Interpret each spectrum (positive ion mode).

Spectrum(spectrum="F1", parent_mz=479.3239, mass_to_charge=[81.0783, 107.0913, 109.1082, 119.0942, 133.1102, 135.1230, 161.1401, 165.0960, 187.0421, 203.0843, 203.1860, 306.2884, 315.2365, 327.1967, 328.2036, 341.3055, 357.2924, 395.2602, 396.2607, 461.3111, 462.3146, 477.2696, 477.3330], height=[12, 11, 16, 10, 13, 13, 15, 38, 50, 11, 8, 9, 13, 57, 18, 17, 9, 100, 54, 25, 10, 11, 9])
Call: Mass differences fit H2O to 461.3111. Small ions: 161.1401 C6H17N4O+. tR 461 s.

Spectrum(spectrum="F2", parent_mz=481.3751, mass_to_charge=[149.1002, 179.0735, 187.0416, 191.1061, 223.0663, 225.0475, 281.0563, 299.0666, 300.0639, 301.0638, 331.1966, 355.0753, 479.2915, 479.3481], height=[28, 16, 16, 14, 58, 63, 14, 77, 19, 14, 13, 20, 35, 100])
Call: Likely siloxane background ion. A better scan would help confirm this. tR 474 s.

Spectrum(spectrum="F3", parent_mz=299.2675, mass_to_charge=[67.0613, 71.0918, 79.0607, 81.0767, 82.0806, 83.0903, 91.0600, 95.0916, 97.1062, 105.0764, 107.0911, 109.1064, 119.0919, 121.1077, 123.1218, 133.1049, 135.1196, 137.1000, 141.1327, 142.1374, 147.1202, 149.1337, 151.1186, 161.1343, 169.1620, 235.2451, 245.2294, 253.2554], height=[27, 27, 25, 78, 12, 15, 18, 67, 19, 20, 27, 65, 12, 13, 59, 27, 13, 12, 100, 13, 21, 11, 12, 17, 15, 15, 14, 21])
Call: Unassigned. tR 449 s.

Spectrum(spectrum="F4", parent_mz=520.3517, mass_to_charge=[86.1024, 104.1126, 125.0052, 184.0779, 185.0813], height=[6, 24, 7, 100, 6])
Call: Formula candidates: C26H50NO9+ (53% of fragment height). tR 390 s.

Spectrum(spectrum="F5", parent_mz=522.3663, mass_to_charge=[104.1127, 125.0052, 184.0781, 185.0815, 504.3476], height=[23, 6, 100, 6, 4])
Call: Formula candidates: C26H52NO9+ (54% of fragment height). tR 411 s.

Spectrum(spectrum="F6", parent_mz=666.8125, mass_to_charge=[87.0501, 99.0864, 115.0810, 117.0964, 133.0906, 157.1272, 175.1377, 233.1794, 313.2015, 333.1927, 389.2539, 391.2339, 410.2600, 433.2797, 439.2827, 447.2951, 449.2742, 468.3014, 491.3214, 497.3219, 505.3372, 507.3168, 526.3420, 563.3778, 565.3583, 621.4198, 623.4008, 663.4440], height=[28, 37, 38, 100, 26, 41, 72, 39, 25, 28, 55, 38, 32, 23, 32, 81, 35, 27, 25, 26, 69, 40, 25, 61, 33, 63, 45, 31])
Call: Likely inorganic or metal-containing ion. A better scan would help confirm this. tR 605 s.

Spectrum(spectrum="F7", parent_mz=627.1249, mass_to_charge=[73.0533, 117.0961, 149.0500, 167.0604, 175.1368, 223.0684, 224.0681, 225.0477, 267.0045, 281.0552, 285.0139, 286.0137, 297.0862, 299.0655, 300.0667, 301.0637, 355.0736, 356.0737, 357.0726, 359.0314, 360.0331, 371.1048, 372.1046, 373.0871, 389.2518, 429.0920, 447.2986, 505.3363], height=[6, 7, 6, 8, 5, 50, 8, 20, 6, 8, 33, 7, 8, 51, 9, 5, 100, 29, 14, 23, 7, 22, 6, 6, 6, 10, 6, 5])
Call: Likely siloxane background ion. tR 545 s.

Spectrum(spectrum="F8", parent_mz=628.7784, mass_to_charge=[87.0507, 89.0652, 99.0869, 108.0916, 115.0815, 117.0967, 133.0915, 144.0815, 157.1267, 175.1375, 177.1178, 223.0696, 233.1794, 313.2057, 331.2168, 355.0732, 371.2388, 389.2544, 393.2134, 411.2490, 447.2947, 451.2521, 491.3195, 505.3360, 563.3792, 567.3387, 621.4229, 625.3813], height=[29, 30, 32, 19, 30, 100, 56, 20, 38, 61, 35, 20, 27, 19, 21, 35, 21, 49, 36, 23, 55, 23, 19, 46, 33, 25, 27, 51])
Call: Likely siloxane background ion. A better scan would help confirm this. tR 543 s.

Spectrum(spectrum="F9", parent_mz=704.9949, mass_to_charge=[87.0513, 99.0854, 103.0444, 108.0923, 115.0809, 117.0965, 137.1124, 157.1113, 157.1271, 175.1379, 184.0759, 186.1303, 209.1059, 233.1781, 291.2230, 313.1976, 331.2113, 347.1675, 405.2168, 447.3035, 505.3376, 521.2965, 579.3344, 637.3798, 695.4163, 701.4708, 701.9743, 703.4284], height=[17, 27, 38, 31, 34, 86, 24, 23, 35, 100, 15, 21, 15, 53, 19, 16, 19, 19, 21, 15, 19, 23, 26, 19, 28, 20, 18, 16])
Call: Formula candidates: C19H22BrF3KN4O14+ (57% of fragment height). tR 492 s.

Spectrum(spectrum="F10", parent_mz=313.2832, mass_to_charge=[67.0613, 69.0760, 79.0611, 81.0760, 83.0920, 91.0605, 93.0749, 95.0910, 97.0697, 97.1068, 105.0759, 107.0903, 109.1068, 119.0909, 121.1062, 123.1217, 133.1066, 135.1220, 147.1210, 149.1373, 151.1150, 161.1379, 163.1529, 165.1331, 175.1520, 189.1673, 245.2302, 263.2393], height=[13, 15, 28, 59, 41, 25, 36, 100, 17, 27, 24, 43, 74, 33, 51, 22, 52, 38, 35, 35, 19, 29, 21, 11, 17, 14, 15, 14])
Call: Ion formula probably C18H37N2O2+. A better scan would help confirm this. Much of the strong signal is not assigned to this ion. tR 465 s.

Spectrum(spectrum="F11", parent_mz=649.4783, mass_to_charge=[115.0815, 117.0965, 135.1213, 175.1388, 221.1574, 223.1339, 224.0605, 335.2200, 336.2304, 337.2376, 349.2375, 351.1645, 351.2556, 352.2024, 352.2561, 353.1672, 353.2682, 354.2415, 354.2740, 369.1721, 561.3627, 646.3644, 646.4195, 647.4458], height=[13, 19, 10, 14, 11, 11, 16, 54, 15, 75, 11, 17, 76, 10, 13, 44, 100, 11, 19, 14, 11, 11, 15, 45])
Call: Ion formula probably C40H66NaO5+. This ion alone may not settle the call. tR 431 s.
Peak assignments: 369.1721 C20H26NaO5+; 335.2200 C18H32NaO4+

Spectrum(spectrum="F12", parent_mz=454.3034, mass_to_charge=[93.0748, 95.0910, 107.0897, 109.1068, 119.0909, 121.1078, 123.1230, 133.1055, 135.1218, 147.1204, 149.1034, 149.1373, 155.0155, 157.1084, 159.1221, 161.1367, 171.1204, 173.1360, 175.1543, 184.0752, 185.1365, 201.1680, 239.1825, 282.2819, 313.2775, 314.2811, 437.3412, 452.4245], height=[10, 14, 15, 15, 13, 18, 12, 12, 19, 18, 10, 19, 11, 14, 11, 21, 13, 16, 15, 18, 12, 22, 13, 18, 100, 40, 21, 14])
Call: Unassigned. tR 401 s.

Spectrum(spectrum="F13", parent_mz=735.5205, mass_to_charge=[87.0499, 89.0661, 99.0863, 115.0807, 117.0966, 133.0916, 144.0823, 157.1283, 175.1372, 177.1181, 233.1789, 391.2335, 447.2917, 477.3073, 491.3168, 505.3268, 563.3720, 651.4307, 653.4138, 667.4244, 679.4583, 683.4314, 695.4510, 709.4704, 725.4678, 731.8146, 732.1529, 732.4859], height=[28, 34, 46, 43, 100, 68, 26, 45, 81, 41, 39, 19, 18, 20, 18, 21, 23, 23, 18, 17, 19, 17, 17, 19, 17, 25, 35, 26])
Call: Mass differences fit C4H8 to 679.4583. Small ions: 144.0823 C10H10N+. tR 580 s.

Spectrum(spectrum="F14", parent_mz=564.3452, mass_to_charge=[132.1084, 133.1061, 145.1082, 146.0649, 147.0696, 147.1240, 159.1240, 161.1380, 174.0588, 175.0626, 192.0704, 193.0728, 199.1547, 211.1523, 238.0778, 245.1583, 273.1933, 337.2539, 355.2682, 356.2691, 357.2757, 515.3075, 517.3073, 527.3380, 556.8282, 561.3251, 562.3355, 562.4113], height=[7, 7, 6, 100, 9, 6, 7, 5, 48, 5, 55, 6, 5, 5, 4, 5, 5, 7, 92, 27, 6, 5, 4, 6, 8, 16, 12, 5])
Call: Small ions: 159.1240 C6H15N4O+, 147.1240 C5H15N4O+, 145.1082 C5H13N4O+. tR 382 s.

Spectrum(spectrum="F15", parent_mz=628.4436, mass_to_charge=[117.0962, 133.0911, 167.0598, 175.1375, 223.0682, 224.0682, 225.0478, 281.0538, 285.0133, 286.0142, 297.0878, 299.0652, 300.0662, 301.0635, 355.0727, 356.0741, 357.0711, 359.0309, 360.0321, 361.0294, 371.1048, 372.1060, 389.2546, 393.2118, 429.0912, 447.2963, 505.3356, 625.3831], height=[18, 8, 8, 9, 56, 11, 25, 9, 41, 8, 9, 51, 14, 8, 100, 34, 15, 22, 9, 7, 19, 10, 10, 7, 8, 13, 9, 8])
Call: Likely siloxane background ion. tR 544 s.

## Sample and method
Sample origin: Mus musculus
MS platform: impact
Run details: health: Chagas disease (infected); method: LC-MS C18 positive ESI, maXis Impact; treatment: Trypanosoma cruzi infection (CL+Luc); material: feces; time: day 24 post-infection; infection phase: post; extract: 50% methanol; latitude and longitude as deposited: 32.84 N, 117.26 W
Repository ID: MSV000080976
